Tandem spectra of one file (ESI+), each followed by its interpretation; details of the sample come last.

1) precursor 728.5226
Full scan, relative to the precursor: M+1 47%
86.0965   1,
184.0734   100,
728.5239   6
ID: [M+H]+ of PC 32:3, C40H74NO8P. Eluted at 6.3 min. Collision energy 22.5.
Assigned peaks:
- 184.0734 C5H15NO4P+
- 728.5239 precursor

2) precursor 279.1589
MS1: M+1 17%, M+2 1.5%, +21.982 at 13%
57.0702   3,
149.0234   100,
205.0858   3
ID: Ion C16H23O4+, likely [M+H]+ of C16H22O4; structure open. Likely class: Benzene and substituted derivatives. Eluted at 6.3 min. Collision energy 22.5.
Assigned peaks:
- 149.0234 C8H5O3+ (C8H18O lost)
Structure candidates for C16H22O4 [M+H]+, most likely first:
- Dibutyl phthalate, CCCCOC(=O)c1ccccc1C(=O)OCCCC (44%)
- Diisobutyl phthalate, CC(C)COC(=O)c1ccccc1C(=O)OCC(C)C (7%)
- Butyl isobutyl phthalate, CCCCOC(=O)c1ccccc1C(=O)OCC(C)C (5%)
- Octyl hydrogen phthalate, CCCCCCCCOC(=O)c1ccccc1C(=O)O (4%)
- something else (40%)

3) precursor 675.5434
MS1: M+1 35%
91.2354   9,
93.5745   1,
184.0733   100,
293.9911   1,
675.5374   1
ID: Probably SM 32:1;O2, C37H75N2O6P, as [M+H]+. A better scan would help confirm this. Eluted at 6.3 min. Collision energy 22.5.
Assigned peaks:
- 184.0733 C5H15NO4P+
- 675.5374 precursor

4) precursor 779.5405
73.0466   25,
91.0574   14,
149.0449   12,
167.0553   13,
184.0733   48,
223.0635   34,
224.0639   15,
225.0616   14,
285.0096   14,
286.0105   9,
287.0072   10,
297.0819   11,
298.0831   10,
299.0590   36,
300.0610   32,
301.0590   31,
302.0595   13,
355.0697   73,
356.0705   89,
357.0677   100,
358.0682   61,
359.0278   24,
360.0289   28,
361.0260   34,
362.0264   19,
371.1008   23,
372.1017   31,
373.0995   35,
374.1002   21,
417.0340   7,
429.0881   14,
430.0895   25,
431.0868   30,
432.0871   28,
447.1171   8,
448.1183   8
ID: Tentative composition C44H77NO8P+. What was isolated is the M+1 isotope of that ion. The spectrum may be mixed. Eluted at 6.3 min. Collision energy 22.5.

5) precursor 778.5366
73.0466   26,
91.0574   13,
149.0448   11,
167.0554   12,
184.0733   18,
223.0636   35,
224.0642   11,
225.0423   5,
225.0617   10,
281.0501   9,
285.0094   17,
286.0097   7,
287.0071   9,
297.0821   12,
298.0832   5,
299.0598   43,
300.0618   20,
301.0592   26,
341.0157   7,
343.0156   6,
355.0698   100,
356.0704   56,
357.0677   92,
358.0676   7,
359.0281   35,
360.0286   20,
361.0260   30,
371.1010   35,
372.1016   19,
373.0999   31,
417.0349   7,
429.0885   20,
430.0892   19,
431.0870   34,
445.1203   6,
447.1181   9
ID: The ion is C44H77NO8P+. The spectrum may be mixed. Eluted at 6.3 min. Collision energy 22.5.

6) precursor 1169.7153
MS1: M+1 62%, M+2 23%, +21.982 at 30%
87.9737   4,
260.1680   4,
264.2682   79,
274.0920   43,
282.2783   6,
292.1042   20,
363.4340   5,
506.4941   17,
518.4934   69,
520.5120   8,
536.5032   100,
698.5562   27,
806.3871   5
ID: Tentative composition C57H105N2O22+. Likely class: Sphingolipids. Eluted at 6.3 min. Collision energy 22.5.
Assigned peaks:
- 264.2682 C18H34N+
- 274.0920 C11H16NO7+
- 282.2783 C18H36NO+
- 292.1042 C11H18NO8+
- 506.4941 C33H64NO2+
- 518.4934 C34H64NO2+
- 698.5562 C40H76NO8+

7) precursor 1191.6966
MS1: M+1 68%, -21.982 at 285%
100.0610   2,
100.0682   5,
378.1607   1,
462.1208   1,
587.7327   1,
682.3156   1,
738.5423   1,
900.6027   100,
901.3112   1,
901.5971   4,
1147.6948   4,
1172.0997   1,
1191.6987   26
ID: Tentatively GM3 t18:0/16:1, CCCCCCCCCC=CCCCCC(=O)NC(COC1OC(CO)C(OC2OC(CO)C(O)C(OC3(C(=O)O)CC(O)C(NC(C)=O)C(C(O)C(O)CO)O3)C2O)C(O)C1O)C(O)C(O)CCCCCCCCCCCCCC or a related isomer (C57H104N2O22, [M+Na]+). Eluted at 6.3 min. Collision energy 22.5.

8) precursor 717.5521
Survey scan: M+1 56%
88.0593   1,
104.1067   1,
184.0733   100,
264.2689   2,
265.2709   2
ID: A weak lead: SM 34:2;O3, C39H77N2O7P, [M+H]+. Eluted at 6.3 min. Collision energy 22.5.
Assigned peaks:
- 184.0733 C5H15NO4P+

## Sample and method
Organism or sample type: Homo sapiens
MS platform: Thermo Q Exactive Orbitrap
Time: 24 h
Strain: HepG2
Treatment: untreated control
Material: HepG2 cells
Method: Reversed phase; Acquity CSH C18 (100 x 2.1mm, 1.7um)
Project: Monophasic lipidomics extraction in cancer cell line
